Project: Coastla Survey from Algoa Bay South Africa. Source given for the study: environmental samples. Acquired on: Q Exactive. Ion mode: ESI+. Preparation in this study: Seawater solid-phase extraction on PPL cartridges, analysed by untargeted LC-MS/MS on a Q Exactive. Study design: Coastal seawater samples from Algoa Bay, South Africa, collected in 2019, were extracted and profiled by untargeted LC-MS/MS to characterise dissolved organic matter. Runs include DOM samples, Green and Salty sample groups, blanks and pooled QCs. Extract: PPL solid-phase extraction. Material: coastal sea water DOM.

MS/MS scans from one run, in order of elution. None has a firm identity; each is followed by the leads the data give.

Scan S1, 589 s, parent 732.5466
81.071: 3
87.045: 6 (C4H7O2+)
93.071: 3
95.086: 3
97.065: 5 (C6H9O+)
99.081: 6 (C6H11O+)
101.097: 4 (C6H13O+)
115.076: 20 (C6H11O2+)
117.055: 4 (C5H9O3+)
117.091: 100 (C6H13O2+)
119.086: 3
121.102: 2
123.081: 2
131.070: 25 (C6H11O3+)
145.086: 22 (C7H13O3+)
149.096: 2
157.123: 3
159.117: 2
175.133: 37 (C9H19O3+)
233.175: 15 (C12H25O4+)
291.217: 4 (C15H31O5+)
447.347: 2
-> Tentatively PPG (12), CC(O)COC(C)COC(C)COC(C)COC(C)COC(C)COC(C)COC(C)COC(C)COC(C)COC(C)COC(C)CO (C36H74O13, [M+NH4]+). Class: Organooxygen compounds. Confidence 0.66.
Ranked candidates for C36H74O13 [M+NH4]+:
  PPG (12), CC(O)COC(C)COC(C)COC(C)COC(C)COC(C)COC(C)COC(C)COC(C)COC(C)COC(C)COC(C)CO, p=0.66
  OCCCOCCCOCCCOCCCOCCCOCCCOCCCOCCCOCCCOCCCOCCCOCCCO, p=0.05
  something else, p=0.29

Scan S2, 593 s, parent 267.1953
81.070: 14 (C6H9+)
95.086: 21 (C7H11+)
99.081: 10 (C6H11O+)
105.070: 10 (C8H9+)
107.086: 16 (C8H11+)
109.065: 9 (C7H9O+)
109.101: 14 (C8H13+)
119.086: 15 (C9H11+)
121.101: 12 (C9H13+)
123.081: 37 (C8H11O+)
133.101: 26
135.117: 10 (C10H15+)
137.060: 11 (C8H9O2+)
147.117: 15 (C11H15+)
151.112: 13 (C10H15O+)
161.132: 9 (C12H17+)
175.112: 9
177.128: 9 (C12H17O+ (C4H10O2 lost))
179.107: 22 (C11H15O2+ (C5H12O lost))
189.164: 15 (C14H21+ (C2H6O3 lost))
193.122: 15 (C12H17O2+ (C4H10O lost))
207.138: 23 (C13H19O2+ (C3H8O lost))
211.132: 22 (C12H19O3+ (C4H8 lost))
235.133: 100
235.170: 98 (C15H23O2+ (CH4O lost))
249.185: 12 (C16H25O2+ (H2O lost))
253.143: 15
267.196: 50 (C16H27O3+ precursor)
-> Composition C16H27O3+; not identified further. Confidence 1.00.

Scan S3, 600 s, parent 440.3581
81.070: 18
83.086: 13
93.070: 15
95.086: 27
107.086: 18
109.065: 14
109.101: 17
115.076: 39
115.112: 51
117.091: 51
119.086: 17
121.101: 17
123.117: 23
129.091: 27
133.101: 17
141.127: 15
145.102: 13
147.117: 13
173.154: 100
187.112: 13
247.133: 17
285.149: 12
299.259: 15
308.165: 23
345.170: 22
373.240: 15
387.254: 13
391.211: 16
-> Fragments with one fitting formula: 173.154 C10H21O2+, 147.117 C11H15+, 145.102 C11H13+, 141.127 C9H17O+, 129.091 C7H13O2+, 123.117 C9H15+, 121.101 C9H13+, 119.086 C9H11+, 117.091 C6H13O2+, 115.112 C7H15O+, 115.076 C6H11O2+, 109.101 C8H13+, 109.065 C7H9O+, 107.086 C8H11+, 95.086 C7H11+, 93.070 C7H9+, 81.070 C6H9+.

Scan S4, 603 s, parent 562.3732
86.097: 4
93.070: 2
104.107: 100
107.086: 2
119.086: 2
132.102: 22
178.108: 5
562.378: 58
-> Formula candidates: C32H52NO7+ 0.84. Assuming C32H52NO7+: fragment formulas: 178.108 C7H16NO4+, 132.102 C6H14NO2+, 104.107 C5H14NO+.

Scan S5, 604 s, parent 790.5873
81.070: 6 (C6H9+)
87.045: 6 (C4H7O2+)
93.070: 3
95.050: 5 (C6H7O+)
95.086: 4 (C7H11+)
97.065: 7 (C6H9O+)
99.081: 9 (C6H11O+)
101.097: 3
109.102: 3
115.076: 23 (C6H11O2+)
117.055: 10 (C5H9O3+)
117.091: 100 (C6H13O2+)
121.101: 4 (C9H13+)
123.081: 4 (C8H11O+)
123.117: 3
131.071: 14 (C6H11O3+)
133.102: 3
145.086: 23 (C7H13O3+)
147.081: 3
149.096: 3
157.123: 3
161.096: 4
175.133: 39 (C9H19O3+)
179.107: 3
184.074: 4
203.144: 3
233.175: 16 (C12H25O4+)
257.155: 4
-> Likely CC(O)COC(C)COC(C)COC(C)COC(C)COC(C)COC(C)COC(C)COC(C)COC(C)COC(C)COC(C)COC(C)CO (C39H80O14, [M+NH4]+). Class: Organooxygen compounds. Confidence 0.72.
Ranked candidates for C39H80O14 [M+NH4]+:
  CC(O)COC(C)COC(C)COC(C)COC(C)COC(C)COC(C)COC(C)COC(C)COC(C)COC(C)COC(C)COC(C)CO, p=0.72
  something else, p=0.28

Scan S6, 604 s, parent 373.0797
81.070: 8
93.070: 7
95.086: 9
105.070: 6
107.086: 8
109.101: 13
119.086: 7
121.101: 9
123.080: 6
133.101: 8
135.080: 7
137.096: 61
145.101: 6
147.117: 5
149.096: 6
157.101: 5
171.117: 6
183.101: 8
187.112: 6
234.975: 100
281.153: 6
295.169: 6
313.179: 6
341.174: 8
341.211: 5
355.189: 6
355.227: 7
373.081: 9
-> Formula candidates: C15H18ClN2O7+ 0.17; C20H22BrO2+ 0.12. Fragments with one fitting formula: 171.117 C13H15+, 157.101 C12H13+, 149.096 C10H13O+, 145.101 C11H13+, 137.096 C9H13O+, 135.080 C9H11O+, 123.080 C8H11O+, 121.101 C9H13+, 119.086 C9H11+, 109.101 C8H13+, 107.086 C8H11+, 105.070 C8H9+, 95.086 C7H11+, 93.070 C7H9+.

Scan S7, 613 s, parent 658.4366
87.045: 10 (C4H7O2+)
95.050: 2
95.086: 2
101.060: 4 (C5H9O2+)
109.065: 2
131.070: 33 (C6H11O3+)
145.086: 100 (C7H13O3+)
-> Ion C31H64NO13+, likely [M+NH4]+ of C31H60O13; structure open. Class: Carboxylic acids and derivatives. Confidence 0.84.

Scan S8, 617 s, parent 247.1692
89.060: 7
93.070: 6 (C7H9+)
95.086: 7 (C7H11+)
105.070: 6 (C8H9+)
107.086: 7 (C8H11+)
109.065: 5 (C7H9O+)
119.086: 8 (C9H11+)
121.101: 5 (C9H13+)
124.087: 88
131.086: 10 (C10H11+)
133.101: 6
145.101: 28 (C11H13+)
147.117: 5 (C11H15+)
159.081: 5 (C11H11O+ (C5H12O lost))
159.117: 24 (C12H15+ (C4H8O2 lost))
163.112: 7 (C11H15O+ (C5H8O lost))
173.096: 11 (C12H13O+ (C4H10O lost))
173.133: 10 (C13H17+ (C3H6O2 lost))
187.112: 12 (C13H15O+ (C3H8O lost))
187.148: 13 (C14H19+ (C2H4O2 lost))
191.107: 15 (C12H15O2+ (C4H8 lost))
201.164: 21 (C15H21+ (CH2O2 lost))
205.122: 6 (C13H17O2+ (C3H6 lost))
215.143: 5 (C15H19O+ (CH4O lost))
219.174: 6 (C15H23O+ (CO lost))
229.121: 5
229.158: 9 (C16H21O+ (H2O lost))
247.169: 100 (C16H23O2+ precursor)
-> Composition C16H23O2+; not identified further. Confidence 1.00.

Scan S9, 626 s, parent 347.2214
81.070: 31 (C6H9+)
93.070: 26 (C7H9+)
95.086: 47 (C7H11+)
105.070: 25 (C8H9+)
107.086: 36 (C8H11+)
109.102: 43 (C8H13+)
119.086: 38 (C9H11+)
121.101: 31 (C9H13+)
133.101: 38
135.080: 26 (C9H11O+)
135.117: 21 (C10H15+)
145.101: 26 (C11H13+)
147.117: 26 (C11H15+)
157.101: 24 (C12H13+)
159.117: 31 (C12H15+)
185.132: 22 (C14H17+)
199.112: 20 (C14H15O+)
213.127: 20 (C15H17O+)
217.122: 20 (C14H17O2+)
269.190: 35 (C19H25O+ (C2H6O3 lost))
273.185: 34 (C18H25O2+ (C3H6O2 lost))
287.201: 42 (C19H27O2+ (C2H4O2 lost))
297.185: 47 (C20H25O2+ (CH6O2 lost))
301.217: 22 (C20H29O2+ (CH2O2 lost))
315.195: 72
329.210: 35 (C21H29O3+ (H2O lost))
329.248: 23
347.221: 100 (C21H31O4+ precursor)
-> Composition C21H31O4+; not identified further. Confidence 1.00.

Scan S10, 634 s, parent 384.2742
81.070: 11 (C6H9+)
85.102: 33 (C6H13+)
87.045: 16 (C4H7O2+)
93.070: 9 (C7H9+)
95.086: 15 (C7H11+)
103.039: 45 (C4H7O3+)
105.070: 25 (C8H9+)
107.086: 10 (C8H11+)
109.101: 14 (C8H13+)
117.055: 45 (C5H9O3+)
119.086: 11 (C9H11+)
121.065: 18 (C8H9O+)
121.101: 21 (C9H13+)
123.081: 10 (C8H11O+)
133.065: 60 (C9H9O+)
133.101: 9
135.080: 31 (C9H11O+)
139.075: 8 (C8H11O2+)
147.080: 18 (C10H11O+)
149.060: 17 (C9H9O2+)
149.096: 97 (C10H13O+)
177.091: 100 (C11H13O2+)
223.096: 17
241.107: 35 (C12H17O5+)
275.201: 9 (C18H27O2+)
285.184: 9
317.212: 9 (C20H29O3+ (CH9NO2 lost))
335.222: 16 (C20H31O4+ (CH7NO lost))
-> Ion C21H38NO5+, likely [M+NH4]+ of C21H34O5; structure open. Confidence 0.87.

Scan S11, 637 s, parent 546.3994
85.102: 24 (C6H13+)
89.060: 100
93.070: 15 (C7H9+)
95.086: 15 (C7H11+)
107.086: 13 (C8H11+)
109.102: 19 (C8H13+)
119.086: 16 (C9H11+)
121.065: 51 (C8H9O+)
121.101: 16 (C9H13+)
133.086: 67
133.101: 14
135.080: 15 (C9H11O+)
145.101: 13 (C11H13+)
147.080: 18 (C10H11O+)
149.096: 16 (C10H13O+)
163.112: 12 (C11H15O+)
165.091: 30 (C10H13O2+)
177.113: 16
209.116: 15 (C12H17O3+)
247.206: 22 (C17H27O+)
269.081: 23
291.232: 37 (C19H31O2+)
325.144: 35
335.150: 12
367.154: 12
399.180: 18
403.234: 19 (C20H35O8+)
529.378: 17
-> Tentatively CCCCCCCCCc1ccc(OCCOCCOCCOCCOCCOCCOCCO)cc1 or a related isomer (C29H52O8, [M+NH4]+). Confidence 0.52.
Ranked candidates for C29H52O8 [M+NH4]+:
  CCCCCCCCCc1ccc(OCCOCCOCCOCCOCCOCCOCCO)cc1, p=0.23
  CCCCCCC(C)(C)c1ccc(OCCOCCOCCOCCOCCOCCOCCO)cc1, p=0.11
  CCCCCCCCCc1ccccc1OCCOCCOCCOCCOCCOCCOCCO, p=0.05
  CCC(C)CCC(CC)c1ccc(OCCOCCOCCOCCOCCOCCOCCO)cc1, p=0.04
  something else, p=0.57

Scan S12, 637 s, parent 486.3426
81.071: 6 (C6H9+)
85.102: 28 (C6H13+)
89.060: 14
95.086: 9 (C7H11+)
107.086: 7 (C8H11+)
109.101: 9 (C8H13+)
117.055: 100 (C5H9O3+)
119.086: 8 (C9H11+)
121.065: 12 (C8H9O+)
121.102: 7 (C9H13+)
123.117: 6 (C9H15+)
133.086: 12
133.101: 8
135.081: 6 (C9H11O+)
135.117: 6 (C10H15+)
137.096: 7 (C9H13O+)
145.101: 6 (C11H13+)
147.080: 38 (C10H11O+)
147.117: 6 (C11H15+)
149.096: 10 (C10H13O+)
161.081: 16 (C7H13O4+)
163.112: 11 (C11H15O+)
165.091: 6 (C10H13O2+)
209.117: 65 (C12H17O3+)
237.111: 8
291.233: 6 (C19H31O2+)
335.258: 20 (C21H35O3+)
363.254: 8
-> Ion C26H48NO7+, likely [M+NH4]+ of C26H44O7; structure open. Confidence 0.90.

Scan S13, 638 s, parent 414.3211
81.070: 6 (C6H9+)
85.102: 20 (C6H13+)
89.060: 49
93.070: 12 (C7H9+)
95.086: 7 (C7H11+)
107.086: 5 (C8H11+)
109.102: 9 (C8H13+)
117.055: 5 (C5H9O3+)
119.086: 6 (C9H11+)
121.065: 76 (C8H9O+)
121.101: 5 (C9H13+)
123.117: 5 (C9H15+)
133.086: 26
133.101: 5
147.080: 7 (C10H11O+)
165.091: 48 (C10H13O2+)
177.112: 6
183.102: 5 (C10H15O3+)
209.117: 12 (C12H17O3+)
247.205: 7
271.154: 100 (C14H23O5+)
273.185: 5
283.170: 5
287.201: 5
291.231: 8
315.196: 6
347.220: 8
397.293: 10
-> Ion C23H44NO5+, likely [M+NH4]+ of C23H40O5; structure open. Confidence 0.97.
Ranked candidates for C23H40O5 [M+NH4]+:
  CCCCCCC(C)(C)c1ccc(OCCOCCOCCOCCO)cc1, p=0.30
  something else, p=0.70

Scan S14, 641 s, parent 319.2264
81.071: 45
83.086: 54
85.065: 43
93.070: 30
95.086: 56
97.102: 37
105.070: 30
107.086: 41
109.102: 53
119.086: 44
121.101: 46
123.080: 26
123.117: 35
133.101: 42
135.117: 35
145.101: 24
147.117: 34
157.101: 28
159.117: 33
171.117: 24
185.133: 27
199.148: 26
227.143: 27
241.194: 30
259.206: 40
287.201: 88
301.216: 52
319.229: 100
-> Losses from the precursor: H2O to 301.216, CH4O to 287.201, C2H4O2 to 259.206. Fragments with one fitting formula: 171.117 C13H15+, 159.117 C12H15+, 157.101 C12H13+, 147.117 C11H15+, 145.101 C11H13+, 135.117 C10H15+, 123.117 C9H15+, 123.080 C8H11O+, 121.101 C9H13+, 119.086 C9H11+, 109.102 C8H13+, 107.086 C8H11+, 105.070 C8H9+, 97.102 C7H13+, 95.086 C7H11+.

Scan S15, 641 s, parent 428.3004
81.070: 21 (C6H9+)
87.045: 32 (C4H7O2+)
93.071: 19 (C7H9+)
95.086: 29 (C7H11+)
107.086: 20 (C8H11+)
109.102: 27 (C8H13+)
115.039: 15 (C5H7O3+)
117.055: 100 (C5H9O3+)
119.086: 19 (C9H11+)
121.065: 21 (C8H9O+)
121.101: 22 (C9H13+)
123.117: 17 (C9H15+)
133.101: 24
135.081: 19 (C9H11O+)
135.117: 19 (C10H15+)
147.117: 21 (C11H15+)
149.096: 23 (C10H13O+)
161.096: 19 (C11H13O+)
165.091: 23 (C10H13O2+)
175.112: 19 (C12H15O+)
221.117: 24 (C13H17O3+)
249.185: 19 (C16H25O2+)
263.200: 16 (C17H27O2+)
281.211: 56 (C17H29O3+)
299.149: 18 (C15H23O6+)
309.207: 30 (C18H29O4+)
309.280: 22 (C20H37O2+)
329.212: 14 (C21H29O3+ (C2H13NO3 lost))
-> Ion C23H42NO6+, likely [M+NH4]+ of C23H38O6; structure open. A better scan would help confirm this. Confidence 0.80.

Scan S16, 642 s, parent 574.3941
81.070: 4 (C6H9+)
86.097: 5
93.070: 3
95.050: 3
95.086: 5 (C7H11+)
97.065: 2
104.107: 100
105.070: 3
107.086: 5 (C8H11+)
109.102: 5 (C8H13+)
117.055: 6 (C5H9O3+)
119.086: 4 (C9H11+)
121.101: 4
123.081: 3
123.117: 3
132.102: 29
133.101: 4
145.102: 3
147.117: 3
149.096: 4 (C10H13O+)
151.112: 2
159.117: 3
165.091: 2
173.133: 3
187.112: 2
201.128: 2
472.366: 4
574.397: 97 (C30H56NO9+ precursor)
-> Composition C30H56NO9+; not identified further. A better scan would help confirm this. Confidence 0.96.

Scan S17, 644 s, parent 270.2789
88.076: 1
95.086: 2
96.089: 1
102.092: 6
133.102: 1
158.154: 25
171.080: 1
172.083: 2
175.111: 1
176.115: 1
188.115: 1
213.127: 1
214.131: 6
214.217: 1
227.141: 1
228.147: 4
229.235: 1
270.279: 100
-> Formula candidates: C17H36NO+ 0.79. Top candidate: [M+H]+ of C17H35NO. Assuming C17H36NO+: fragments: 158.154 C9H20NO+, 102.092 C5H12NO+, 95.086 C7H11+.

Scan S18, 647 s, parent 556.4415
81.071: 10 (C6H9+)
83.086: 7 (C6H11+)
85.102: 18 (C6H13+)
87.045: 6 (C4H7O2+)
89.060: 100 (C4H9O2+)
93.070: 7 (C7H9+)
95.086: 13 (C7H11+)
97.102: 8 (C7H13+)
105.070: 9 (C8H9+)
107.086: 12 (C8H11+)
109.065: 6 (C7H9O+)
109.102: 13 (C8H13+)
111.117: 6 (C8H15+)
117.055: 12 (C5H9O3+)
119.086: 9 (C9H11+)
121.102: 8 (C9H13+)
123.081: 7 (C8H11O+)
123.117: 7 (C9H15+)
133.086: 53
133.101: 9
135.081: 6 (C9H11O+)
137.096: 6 (C9H13O+)
145.102: 6 (C11H13+)
147.117: 9 (C11H15+)
149.096: 6 (C10H13O+)
177.112: 17 (C8H17O4+)
257.248: 6 (C16H33O2+)
539.415: 6 (C28H59O9+ (NH3 lost))
-> Ion C28H62NO9+, likely [M+NH4]+ of C28H58O9; structure open. Class: Organooxygen compounds. Confidence 0.90.
Ranked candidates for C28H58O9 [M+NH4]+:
  Octaethylene glycol monododecyl ether, CCCCCCCCCCCCOCCOCCOCCOCCOCCOCCOCCOCCO, p=0.50
  something else, p=0.50

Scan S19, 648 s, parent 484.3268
81.071: 8 (C6H9+)
83.086: 26 (C6H11+)
93.071: 7 (C7H9+)
95.086: 13 (C7H11+)
105.070: 7 (C8H9+)
107.086: 12 (C8H11+)
109.102: 10 (C8H13+)
117.055: 100 (C5H9O3+)
119.086: 9 (C9H11+)
121.065: 8 (C8H9O+)
121.102: 10 (C9H13+)
123.117: 7 (C9H15+)
125.133: 13 (C9H17+)
133.101: 10
135.080: 7 (C9H11O+)
135.117: 8 (C10H15+)
147.080: 13 (C10H11O+)
149.096: 7 (C10H13O+)
159.117: 7 (C12H15+)
161.081: 9 (C7H13O4+)
161.096: 10 (C11H13O+)
163.111: 7 (C11H15O+)
175.112: 8 (C12H15O+)
225.062: 7
245.190: 10 (C17H25O+)
289.217: 8 (C19H29O2+)
301.058: 10
484.321: 15
-> Ion C26H46NO7+, likely [M+NH4]+ of C26H42O7; structure open. Confidence 0.71.
